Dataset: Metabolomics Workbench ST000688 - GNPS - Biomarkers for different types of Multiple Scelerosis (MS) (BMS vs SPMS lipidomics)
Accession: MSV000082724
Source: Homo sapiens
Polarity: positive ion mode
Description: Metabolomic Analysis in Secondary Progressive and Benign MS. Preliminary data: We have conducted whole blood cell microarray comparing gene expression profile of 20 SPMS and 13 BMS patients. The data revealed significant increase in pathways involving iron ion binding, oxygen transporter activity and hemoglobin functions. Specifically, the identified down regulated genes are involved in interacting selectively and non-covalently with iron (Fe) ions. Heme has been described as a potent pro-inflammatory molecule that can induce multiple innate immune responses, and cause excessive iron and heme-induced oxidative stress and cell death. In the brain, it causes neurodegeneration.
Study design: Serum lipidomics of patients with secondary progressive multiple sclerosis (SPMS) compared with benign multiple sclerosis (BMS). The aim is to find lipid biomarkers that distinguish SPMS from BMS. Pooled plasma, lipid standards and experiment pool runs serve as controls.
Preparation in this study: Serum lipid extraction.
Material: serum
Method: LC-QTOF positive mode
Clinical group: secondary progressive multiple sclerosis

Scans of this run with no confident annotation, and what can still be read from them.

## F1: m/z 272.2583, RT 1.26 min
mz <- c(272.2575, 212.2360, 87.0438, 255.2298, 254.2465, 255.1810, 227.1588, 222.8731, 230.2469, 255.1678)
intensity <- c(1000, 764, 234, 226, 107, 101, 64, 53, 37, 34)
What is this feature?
Best ion formula, uncertain: C16H34NO2+. Another ion of the same compound would help confirm this. (p = 0.78).
Assigned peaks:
- 87.0438 C4H7O2+
- 212.2360 C14H30N+ (C2H4O2 lost)
- 230.2469 C14H32NO+ (C2H2O lost)
- 254.2465 C16H32NO+ (H2O lost)
- 272.2575 C16H34NO2+ precursor

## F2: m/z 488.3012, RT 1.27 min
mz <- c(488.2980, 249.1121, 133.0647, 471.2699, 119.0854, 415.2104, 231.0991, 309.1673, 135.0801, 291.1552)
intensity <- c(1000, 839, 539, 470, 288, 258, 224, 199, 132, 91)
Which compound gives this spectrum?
Best ion formula, uncertain: C28H42NO6+. (p = 0.89).
Assigned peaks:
- 119.0854 C9H11+
- 133.0647 C9H9O+
- 135.0801 C9H11O+
- 249.1121 C14H17O4+
- 415.2104 C24H31O6+ (C4H11N lost)
- 488.2980 C28H42NO6+ precursor

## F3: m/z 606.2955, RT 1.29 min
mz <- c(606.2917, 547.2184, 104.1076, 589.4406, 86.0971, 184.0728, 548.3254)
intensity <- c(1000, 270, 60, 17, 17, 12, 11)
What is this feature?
A weak lead: LPC 22:6, C30H50NO7P, [M+K]+. Another ion of the same compound would help confirm this. (p = 0.63).
Assigned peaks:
- 86.0971 C5H12N+
- 104.1076 C5H14NO+
- 547.2184 C27H41KO7P+ (C3H9N lost)
- 606.2917 C30H50KNO7P+ precursor

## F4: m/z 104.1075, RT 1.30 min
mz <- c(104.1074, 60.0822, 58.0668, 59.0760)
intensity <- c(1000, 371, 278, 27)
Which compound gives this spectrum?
Ion formula C5H14NO+; adduct and structure open. This scan alone may not settle the call.

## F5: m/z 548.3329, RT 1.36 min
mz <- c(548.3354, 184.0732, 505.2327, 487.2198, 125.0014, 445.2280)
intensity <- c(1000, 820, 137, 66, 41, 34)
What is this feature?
Best ion formula, uncertain: C27H51NO8P+. (p = 0.82).
Assigned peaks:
- 184.0732 C5H15NO4P+
- 548.3354 C27H51NO8P+ precursor

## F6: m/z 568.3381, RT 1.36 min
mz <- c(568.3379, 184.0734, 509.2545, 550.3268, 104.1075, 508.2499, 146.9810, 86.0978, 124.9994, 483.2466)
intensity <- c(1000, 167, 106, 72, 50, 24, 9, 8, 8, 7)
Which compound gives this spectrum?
A weak lead: LPC 22:6, C30H50NO7P, [M+H]+. (p = 0.55).
Assigned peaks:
- 104.1075 C5H14NO+
- 124.9994 C2H6O4P+
- 184.0734 C5H15NO4P+
- 550.3268 C30H49NO6P+ (H2O lost)
- 568.3379 C30H51NO7P+ precursor

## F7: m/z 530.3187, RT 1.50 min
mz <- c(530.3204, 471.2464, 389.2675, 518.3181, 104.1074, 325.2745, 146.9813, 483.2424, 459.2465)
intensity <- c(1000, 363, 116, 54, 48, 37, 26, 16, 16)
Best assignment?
Best ion formula, uncertain: C25H50NNaO7P+. Likely class: Glycerophospholipids. (p = 0.65).
Assigned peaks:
- 104.1074 C5H14NO+
- 146.9813 C2H5NaO4P+
- 325.2745 C20H37O3+
- 459.2465 C21H41NaO7P+ (C4H9N lost)
- 471.2464 C22H41NaO7P+ (C3H9N lost)
- 530.3204 C25H50NNaO7P+ precursor

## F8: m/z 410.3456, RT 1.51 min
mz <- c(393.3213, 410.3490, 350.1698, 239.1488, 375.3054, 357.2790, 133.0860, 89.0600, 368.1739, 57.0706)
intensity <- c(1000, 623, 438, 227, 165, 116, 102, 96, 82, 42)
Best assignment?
[M+NH4]+ of C21H44O6; a weak lead is 2-[2-[2-[2-(2-undecoxyethoxy)ethoxy]ethoxy]ethoxy]ethanol, CCCCCCCCCCCOCCOCCOCCOCCOCCO or something close to it. Likely class: Organooxygen compounds. (p = 0.51).
Possible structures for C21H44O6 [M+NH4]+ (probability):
- 2-[2-[2-[2-(2-undecoxyethoxy)ethoxy]ethoxy]ethoxy]ethanol, CCCCCCCCCCCOCCOCCOCCOCCOCCO 0.51
- CCCCCCCCCC(C)OCCOCCOCCOCCOCCO 0.06
- CCCCCCCC(C)CCOCCOCCOCCOCCOCCO 0.05
- CCCCCCCCC(C)COCCOCCOCCOCCOCCO 0.05
- other 0.33
Assigned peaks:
- 57.0706 C4H9+
- 239.1488 C10H23O6+
- 393.3213 C21H45O6+ (NH3 lost)
- 410.3490 C21H48NO6+ precursor

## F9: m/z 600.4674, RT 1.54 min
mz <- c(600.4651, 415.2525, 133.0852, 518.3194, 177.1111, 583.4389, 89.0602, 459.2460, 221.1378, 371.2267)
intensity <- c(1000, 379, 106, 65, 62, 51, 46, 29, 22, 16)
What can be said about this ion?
[M+NH4]+ of C30H62O10; a weak lead is Polidocanol, CCCCCCCCCCCCOCCOCCOCCOCCOCCOCCOCCOCCOCCO or something close to it. Likely class: Organooxygen compounds. (p = 0.66).
Possible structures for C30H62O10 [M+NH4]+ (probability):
- Polidocanol, CCCCCCCCCCCCOCCOCCOCCOCCOCCOCCOCCOCCOCCO 0.66
- CCCCCCCCCCC(C)OCCOCCOCCOCCOCCOCCOCCOCCOCCO (in silico) 0.03
- other 0.31
Assigned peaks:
- 89.0602 C4H9O2+
- 133.0852 C6H13O3+
- 177.1111 C8H17O4+
- 221.1378 C10H21O5+
- 371.2267 C16H35O9+
- 415.2525 C18H39O10+
- 583.4389 C30H63O10+ (NH3 lost)
- 600.4651 C30H66NO10+ precursor

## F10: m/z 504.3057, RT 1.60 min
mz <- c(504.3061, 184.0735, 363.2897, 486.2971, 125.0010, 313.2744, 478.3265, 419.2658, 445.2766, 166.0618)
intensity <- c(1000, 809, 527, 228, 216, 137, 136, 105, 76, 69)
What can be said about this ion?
Best ion formula, uncertain: C25H47NO7P+. Likely class: Glycerophospholipids. (p = 0.66).
Assigned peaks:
- 166.0618 C5H13NO3P+
- 184.0735 C5H15NO4P+
- 313.2744 C19H37O3+
- 363.2897 C23H39O3+
- 486.2971 C25H45NO6P+ (H2O lost)
- 504.3061 C25H47NO7P+ precursor

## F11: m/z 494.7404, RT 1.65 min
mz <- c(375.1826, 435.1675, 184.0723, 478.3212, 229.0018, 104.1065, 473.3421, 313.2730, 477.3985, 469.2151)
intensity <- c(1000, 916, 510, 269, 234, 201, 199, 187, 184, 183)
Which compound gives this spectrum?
Low-mass fragments fit 104.1065 C5H14NO+. Possible markers: 104.1065 (choline). Formula: undetermined. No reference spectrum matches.

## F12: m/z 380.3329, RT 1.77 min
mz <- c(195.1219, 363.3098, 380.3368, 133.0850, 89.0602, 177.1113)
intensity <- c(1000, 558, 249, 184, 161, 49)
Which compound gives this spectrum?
Likely 3,6,9,12-Tetraoxatetracosan-1-ol, CCCCCCCCCCCCOCCOCCOCCOCCO or a close isomer (C20H42O5, [M+NH4]+). Likely class: Organooxygen compounds. (p = 0.79).
Possible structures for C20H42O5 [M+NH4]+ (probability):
- 3,6,9,12-Tetraoxatetracosan-1-ol, CCCCCCCCCCCCOCCOCCOCCOCCO 0.79
- 2-[2-[2-[2-(3-methylundecoxy)ethoxy]ethoxy]ethoxy]ethanol, CCCCCCCCC(C)CCOCCOCCOCCOCCO 0.04
- other 0.17
Assigned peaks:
- 195.1219 C8H19O5+
- 363.3098 C20H43O5+ (NH3 lost)
- 380.3368 C20H46NO5+ precursor

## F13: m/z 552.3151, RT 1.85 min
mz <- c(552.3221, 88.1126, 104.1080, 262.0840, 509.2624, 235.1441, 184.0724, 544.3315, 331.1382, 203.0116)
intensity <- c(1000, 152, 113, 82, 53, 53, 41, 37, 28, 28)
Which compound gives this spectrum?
Low-mass fragments fit 104.1080 C5H14NO+, 88.1126 C5H14N+. Possible markers: 104.1080 (choline). Formula: undetermined. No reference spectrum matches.

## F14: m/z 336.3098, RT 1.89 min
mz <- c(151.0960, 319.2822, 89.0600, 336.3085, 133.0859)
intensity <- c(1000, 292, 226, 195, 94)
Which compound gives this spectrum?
Likely Triethylene Glycol Monododecyl Ether, CCCCCCCCCCCCOCCOCCOCCO or a close isomer (C18H38O4, [M+NH4]+). Likely class: Organooxygen compounds. (p = 0.70).
Possible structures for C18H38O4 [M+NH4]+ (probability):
- Triethylene Glycol Monododecyl Ether, CCCCCCCCCCCCOCCOCCOCCO 0.70
- 2-[2-[2-(10-methylundecoxy)ethoxy]ethoxy]ethanol, CC(C)CCCCCCCCCOCCOCCOCCO 0.06
- 2-[2-[2-(3-methylundecoxy)ethoxy]ethoxy]ethanol, CCCCCCCCC(C)CCOCCOCCOCCO 0.05
- 2-[2-[2-(9-methylundecoxy)ethoxy]ethoxy]ethanol, CCC(C)CCCCCCCCOCCOCCOCCO 0.04
- 2-[2-[2-(5-methylundecoxy)ethoxy]ethoxy]ethanol, CCCCCCC(C)CCCCOCCOCCOCCO 0.03
- other 0.12
Assigned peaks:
- 151.0960 C6H15O4+
- 319.2822 C18H39O4+ (NH3 lost)
- 336.3085 C18H42NO4+ precursor

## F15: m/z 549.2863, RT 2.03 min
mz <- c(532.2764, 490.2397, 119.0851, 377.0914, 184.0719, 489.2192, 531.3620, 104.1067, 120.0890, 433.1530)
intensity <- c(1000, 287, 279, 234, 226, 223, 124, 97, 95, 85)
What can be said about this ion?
Low-mass fragments fit 119.0851 C9H11+, 104.1067 C5H14NO+. Formula: undetermined. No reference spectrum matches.

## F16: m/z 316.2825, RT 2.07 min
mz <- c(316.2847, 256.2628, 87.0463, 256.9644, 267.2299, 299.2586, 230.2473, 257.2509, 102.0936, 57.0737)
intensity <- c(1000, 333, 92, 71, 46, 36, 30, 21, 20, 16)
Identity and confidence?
Neutral losses: C2H4O2 to 256.2628. Ranked ion formulas (unconfirmed): C18H38NO3+ 0.55. Under C18H38NO3+: assigned ions: 299.2586 C18H35O3+, 267.2299 C17H31O2+, 256.2628 C16H34NO+, 230.2473 C14H32NO+. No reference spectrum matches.

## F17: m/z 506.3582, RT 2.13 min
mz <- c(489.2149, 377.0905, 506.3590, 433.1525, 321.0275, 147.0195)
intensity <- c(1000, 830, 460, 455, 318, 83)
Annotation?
Best ion formula, uncertain: C26H53NO6P+. Much of the strong signal is not assigned to this ion.

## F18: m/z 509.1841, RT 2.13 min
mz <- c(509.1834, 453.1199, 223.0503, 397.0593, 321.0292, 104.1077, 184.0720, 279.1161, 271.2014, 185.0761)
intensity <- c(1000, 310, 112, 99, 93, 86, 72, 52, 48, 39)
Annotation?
Neutral losses: C4H8 to 453.1199. Low-mass fragments fit 104.1077 C5H14NO+. Possible markers: 104.1077 (choline). Formula: undetermined. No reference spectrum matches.

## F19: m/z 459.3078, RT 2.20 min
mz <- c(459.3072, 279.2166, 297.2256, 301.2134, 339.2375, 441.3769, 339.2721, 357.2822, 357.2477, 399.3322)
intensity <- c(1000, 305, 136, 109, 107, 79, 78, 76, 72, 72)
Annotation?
Best ion formula, uncertain: C23H48KO6+. Another ion of the same compound would help confirm this.

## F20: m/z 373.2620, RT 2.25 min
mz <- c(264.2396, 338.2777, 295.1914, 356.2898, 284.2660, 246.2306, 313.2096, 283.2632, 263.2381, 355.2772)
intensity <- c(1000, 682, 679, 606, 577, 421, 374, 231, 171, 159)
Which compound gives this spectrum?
Formula: undetermined. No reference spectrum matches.

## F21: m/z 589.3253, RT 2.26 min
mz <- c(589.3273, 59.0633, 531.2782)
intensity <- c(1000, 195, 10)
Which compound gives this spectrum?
Best ion formula, uncertain: C35H45N2O6+. Another ion of the same compound would help confirm this.

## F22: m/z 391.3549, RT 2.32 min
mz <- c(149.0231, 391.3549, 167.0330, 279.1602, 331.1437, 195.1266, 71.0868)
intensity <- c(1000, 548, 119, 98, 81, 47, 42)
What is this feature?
Best ion formula, uncertain: C26H47O2+. May be an in-source fragment. Much of the strong signal is not assigned to this ion.

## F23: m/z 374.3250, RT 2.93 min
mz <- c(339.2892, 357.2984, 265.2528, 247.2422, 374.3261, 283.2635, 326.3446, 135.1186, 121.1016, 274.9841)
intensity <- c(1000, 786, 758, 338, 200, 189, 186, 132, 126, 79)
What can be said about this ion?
Likely the lipid MG 18:1 (C21H40O4, [M+NH4]+). (p = 0.89).
Assigned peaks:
- 121.1016 C9H13+
- 247.2422 C18H31+
- 265.2528 C18H33O+
- 283.2635 C18H35O2+ (C3H9NO2 lost)
- 339.2892 C21H39O3+ (H2O + NH3 lost)
- 357.2984 C21H41O4+ (NH3 lost)
- 374.3261 C21H44NO4+ precursor

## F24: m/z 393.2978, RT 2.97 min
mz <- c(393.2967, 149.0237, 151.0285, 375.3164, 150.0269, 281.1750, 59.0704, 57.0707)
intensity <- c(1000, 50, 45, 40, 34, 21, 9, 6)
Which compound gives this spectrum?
Ion formula C22H42NaO4+; adduct and structure open. Another ion of the same compound would help confirm this.

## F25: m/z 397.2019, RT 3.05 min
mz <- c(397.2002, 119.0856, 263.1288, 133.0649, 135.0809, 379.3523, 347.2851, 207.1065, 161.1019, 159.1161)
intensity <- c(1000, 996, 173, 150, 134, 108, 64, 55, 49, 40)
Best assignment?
Ion formula C24H29O5+; adduct and structure open. (p = 0.94).
Possible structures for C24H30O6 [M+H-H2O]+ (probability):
- Dimethyldibenzylidene sorbitol, Cc1ccc(C2OC3COC(c4ccc(C)c(C)c4)OC3C(C(O)CO)O2)cc1C 0.21
- Cc1ccc(C)c(C2OC3COC(c4cc(C)ccc4C)OC3C(C(O)CO)O2)c1 0.04
- other 0.75
Assigned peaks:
- 119.0856 C9H11+
- 133.0649 C9H9O+
- 135.0809 C9H11O+
- 159.1161 C12H15+
- 263.1288 C15H19O4+
- 397.2002 C24H29O5+ precursor

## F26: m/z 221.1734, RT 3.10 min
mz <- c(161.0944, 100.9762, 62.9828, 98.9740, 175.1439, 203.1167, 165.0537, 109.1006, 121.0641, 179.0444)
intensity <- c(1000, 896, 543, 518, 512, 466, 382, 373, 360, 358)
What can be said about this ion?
Formula: undetermined. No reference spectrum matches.

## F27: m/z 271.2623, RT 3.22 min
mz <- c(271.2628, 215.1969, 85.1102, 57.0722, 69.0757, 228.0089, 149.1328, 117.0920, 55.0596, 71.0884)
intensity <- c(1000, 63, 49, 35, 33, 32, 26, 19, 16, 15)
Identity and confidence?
Best ion formula, uncertain: C17H35O2+. This scan alone may not settle the call.

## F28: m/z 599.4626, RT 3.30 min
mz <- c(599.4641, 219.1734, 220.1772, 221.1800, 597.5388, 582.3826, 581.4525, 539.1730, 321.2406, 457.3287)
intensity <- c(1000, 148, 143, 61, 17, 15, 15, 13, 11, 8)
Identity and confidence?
Best ion formula, uncertain: C36H64NaO5+. Another ion of the same compound would help confirm this.

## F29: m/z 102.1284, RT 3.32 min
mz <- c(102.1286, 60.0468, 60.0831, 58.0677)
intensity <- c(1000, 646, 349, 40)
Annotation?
Best ion formula, uncertain: C6H16N+.

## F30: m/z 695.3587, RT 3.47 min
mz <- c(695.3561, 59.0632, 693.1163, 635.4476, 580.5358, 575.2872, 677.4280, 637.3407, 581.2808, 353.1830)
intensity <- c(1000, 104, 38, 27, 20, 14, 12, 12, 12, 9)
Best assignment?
Best ion formula, uncertain: C35H57N2O8P2+. Another ion of the same compound would help confirm this.
